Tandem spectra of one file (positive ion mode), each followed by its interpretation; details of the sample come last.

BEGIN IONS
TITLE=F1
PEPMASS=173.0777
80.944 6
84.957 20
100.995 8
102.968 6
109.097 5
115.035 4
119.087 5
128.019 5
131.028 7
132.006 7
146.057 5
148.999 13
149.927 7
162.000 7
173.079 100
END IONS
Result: Likely inorganic or metal-containing ion. A better scan would help confirm this. Retention 1.5 min.

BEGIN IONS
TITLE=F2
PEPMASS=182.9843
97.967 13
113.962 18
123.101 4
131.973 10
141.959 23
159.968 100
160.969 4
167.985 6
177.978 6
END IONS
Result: Likely inorganic or metal-containing ion. Retention 1.5 min.

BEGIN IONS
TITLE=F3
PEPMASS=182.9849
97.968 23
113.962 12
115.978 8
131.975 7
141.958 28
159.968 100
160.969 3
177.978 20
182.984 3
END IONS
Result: Likely inorganic or metal-containing ion. Retention 1.6 min.

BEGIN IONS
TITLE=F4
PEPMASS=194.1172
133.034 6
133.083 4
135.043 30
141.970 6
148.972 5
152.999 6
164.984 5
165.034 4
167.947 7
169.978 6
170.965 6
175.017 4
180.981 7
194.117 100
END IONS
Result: Ion formula probably C11H16NO2+. Retention 1.6 min.

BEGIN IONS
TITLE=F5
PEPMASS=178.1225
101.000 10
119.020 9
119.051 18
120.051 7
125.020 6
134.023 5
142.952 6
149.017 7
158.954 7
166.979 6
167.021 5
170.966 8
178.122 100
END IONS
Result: Composition C11H16NO+; not identified further. A better scan would help confirm this. Retention 1.6 min.

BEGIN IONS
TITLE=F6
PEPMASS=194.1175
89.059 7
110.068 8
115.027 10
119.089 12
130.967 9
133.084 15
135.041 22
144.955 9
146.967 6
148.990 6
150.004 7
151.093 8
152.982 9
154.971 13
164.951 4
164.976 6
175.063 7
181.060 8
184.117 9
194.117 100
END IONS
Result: Ion formula probably C11H16NO2+. Retention 1.6 min.

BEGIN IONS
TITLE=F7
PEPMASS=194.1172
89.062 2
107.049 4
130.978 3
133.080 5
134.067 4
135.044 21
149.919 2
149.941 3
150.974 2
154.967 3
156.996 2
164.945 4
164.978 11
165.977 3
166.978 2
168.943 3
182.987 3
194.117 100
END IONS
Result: Ion formula probably C11H16NO2+. Retention 1.6 min.

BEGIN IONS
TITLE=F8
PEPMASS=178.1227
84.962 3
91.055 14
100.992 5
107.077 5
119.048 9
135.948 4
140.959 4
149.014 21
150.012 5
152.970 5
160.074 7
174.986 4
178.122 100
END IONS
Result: Ion formula probably C11H16NO+. Retention 1.6 min.

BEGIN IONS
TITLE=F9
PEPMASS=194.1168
89.058 2
94.998 5
113.966 3
116.965 2
131.003 3
132.098 2
133.068 3
133.086 2
134.969 2
135.044 35 C8H7O2+ loss of C3H9N
149.015 4
151.099 4
151.958 2
164.986 4
169.965 4
171.966 3
174.994 2
175.934 4
194.117 100 C11H16NO2+ (precursor)
END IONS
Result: C11H16NO2+; most likely C11H15NO2 as [M+H]+. No structure assigned. Retention 1.6 min.

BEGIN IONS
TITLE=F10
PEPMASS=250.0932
136.015 2
136.062 73 C5H6N5+
137.064 4
181.084 3
207.966 2
250.092 100 C10H12N5O3+ (precursor)
END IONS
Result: Composition C10H12N5O3+; not identified further. A better scan would help confirm this. Retention 1.7 min.
Candidates, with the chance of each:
- Adenosine, Nc1ncnc2c1ncn2C1OC(CO)C(O)C1O as [M+H-H2O]+ (0.24)
- 3-(6-aminopurin-9-yl)-2-oxabicyclo[3.1.0]hexane-4,6-diol, Nc1ncnc2c1ncn2C1OC2C(O)C2C1O as [M+H]+ (0.03)
- none of these (0.73)

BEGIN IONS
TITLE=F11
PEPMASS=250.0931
136.061 100 C5H6N5+
137.023 4
137.045 40 C5H5N4O+
138.065 4
153.028 8
160.065 6
160.110 7
162.073 6
177.011 5
181.992 6
187.146 5
217.152 6
222.986 4
224.981 7
231.106 10
233.085 5
238.962 9
250.094 98 C10H12N5O3+ (precursor)
END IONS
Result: Ion formula probably C10H12N5O3+. Retention 1.7 min.

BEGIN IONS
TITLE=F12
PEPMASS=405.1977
86.097 20 C5H12N+
96.057 5
115.053 4 C9H7+
145.064 5 C10H9O+
146.060 16 C9H8NO+
147.074 5
156.099 5
159.096 8
170.046 5
173.128 100 C8H17N2O2+
174.129 12
188.071 54 C11H10NO2+
201.122 66 C9H17N2O3+
204.136 4
205.082 59 C7H13N2O5+
206.008 5
206.085 7
217.114 5
229.114 10 C5H17N4O6+
250.963 6
316.146 32
318.164 9 C13H24N3O6+ loss of C3H5NO2
343.032 5
367.026 5
383.654 4
387.184 5 C16H27N4O7+ loss of H2O
391.092 9
405.195 55 C16H29N4O8+ (precursor)
END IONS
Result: Ion formula probably C16H29N4O8+. Retention 1.8 min.
Candidates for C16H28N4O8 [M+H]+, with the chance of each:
- CCC(C)C(NC(=O)C(N)CO)C(=O)NC(CC(=O)O)C(=O)NC(C)C(=O)O (in silico) (0.05)
- CC(C)CC(NC(=O)C(N)CO)C(=O)NC(CC(=O)O)C(=O)NC(C)C(=O)O (in silico) (0.05)
- CCC(C)C(NC(=O)C(N)CO)C(=O)NC(C)C(=O)NC(CC(=O)O)C(=O)O (in silico) (0.03)
- none of these (0.87)

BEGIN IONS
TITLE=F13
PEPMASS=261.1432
84.044 10 C4H6NO+
85.053 7
86.095 20
110.060 5 C6H8NO+
115.055 7 C9H7+
130.049 17 C5H8NO3+
131.002 5
132.002 6
132.101 51 C6H14NO2+
133.103 5
134.956 5
160.080 4
165.013 5
169.137 6
172.136 4
190.086 4 C11H12NO2+ loss of H9NO3
195.018 6
198.114 9
207.874 5
209.074 4
211.998 4
215.049 4
224.983 5
225.069 4
244.119 12 C11H18NO5+ loss of NH3
257.008 5
259.041 5
261.142 100 C11H21N2O5+ (precursor)
END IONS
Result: Tentatively gamma-Glutamylleucine, CC(C)CC(NC(=O)CCC(N)C(=O)O)C(=O)O or a related isomer (C11H20N2O5, [M+H]+). Likely class: Carboxylic acids and derivatives. Retention 1.9 min.
Candidates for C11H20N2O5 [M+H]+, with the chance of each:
- gamma-Glutamylleucine, CC(C)CC(NC(=O)CCC(N)C(=O)O)C(=O)O (0.35)
- gamma-Glu-Ile, CCC(C)C(NC(=O)CCC(N)C(=O)O)C(=O)O (0.23)
- 2-[[(4S)-4-amino-4-carboxybutanoyl]amino]hexanoic acid, CCCCC(NC(=O)CCC(N)C(=O)O)C(=O)O (0.08)
- none of these (0.34)

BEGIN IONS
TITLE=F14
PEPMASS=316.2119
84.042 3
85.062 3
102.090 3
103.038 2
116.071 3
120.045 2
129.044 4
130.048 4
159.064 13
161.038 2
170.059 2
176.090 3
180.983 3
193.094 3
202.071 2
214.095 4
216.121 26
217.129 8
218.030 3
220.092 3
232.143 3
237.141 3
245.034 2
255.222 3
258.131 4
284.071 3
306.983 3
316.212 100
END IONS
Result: Ion formula probably C16H30NO5+. A better scan would help confirm this. Retention 1.9 min.

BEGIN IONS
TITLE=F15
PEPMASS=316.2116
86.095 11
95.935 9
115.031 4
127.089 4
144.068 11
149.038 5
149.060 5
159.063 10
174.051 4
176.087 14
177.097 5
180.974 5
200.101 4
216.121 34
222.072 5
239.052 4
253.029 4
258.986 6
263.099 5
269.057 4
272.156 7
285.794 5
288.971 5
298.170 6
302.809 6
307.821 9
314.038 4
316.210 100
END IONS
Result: Ion formula probably C16H30NO5+. Retention 1.9 min.

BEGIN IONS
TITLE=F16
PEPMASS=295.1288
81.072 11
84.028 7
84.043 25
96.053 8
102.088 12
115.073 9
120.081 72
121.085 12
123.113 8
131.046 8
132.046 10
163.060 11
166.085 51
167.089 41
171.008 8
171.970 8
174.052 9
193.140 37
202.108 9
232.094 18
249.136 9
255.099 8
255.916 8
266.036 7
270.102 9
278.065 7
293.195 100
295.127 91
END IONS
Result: Composition C14H19N2O5+; not identified further. Retention 1.9 min.

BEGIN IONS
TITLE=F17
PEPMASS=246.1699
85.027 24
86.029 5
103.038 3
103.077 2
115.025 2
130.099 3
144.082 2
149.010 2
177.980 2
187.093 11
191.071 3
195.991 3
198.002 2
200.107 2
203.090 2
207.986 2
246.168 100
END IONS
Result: Ion formula probably C12H24NO4+. A better scan would help confirm this. Retention 1.9 min.

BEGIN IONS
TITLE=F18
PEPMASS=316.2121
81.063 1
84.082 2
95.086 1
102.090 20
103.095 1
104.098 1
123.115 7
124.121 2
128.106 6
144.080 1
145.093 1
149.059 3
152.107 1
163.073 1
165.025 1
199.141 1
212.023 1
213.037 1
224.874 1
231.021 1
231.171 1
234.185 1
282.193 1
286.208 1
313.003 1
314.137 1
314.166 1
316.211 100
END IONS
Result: Ion formula probably C16H30NO5+. A better scan would help confirm this. Retention 2.0 min.

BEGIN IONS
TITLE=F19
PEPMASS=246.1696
85.028 38 C4H5O2+
118.074 2
122.044 3 C3H8NO4+
141.003 4
166.080 4
187.095 17 C9H15O4+ loss of C3H9N
188.108 4
189.040 2
197.011 2
208.898 2
209.098 5
211.004 2
212.110 3
220.764 4
246.168 100 C12H24NO4+ (precursor)
END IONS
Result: Ion formula probably C12H24NO4+. Retention 2.0 min.

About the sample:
Mass spectrometer: maXis
This injection: run type: pooled QC
Study: CalTech murine model autism study
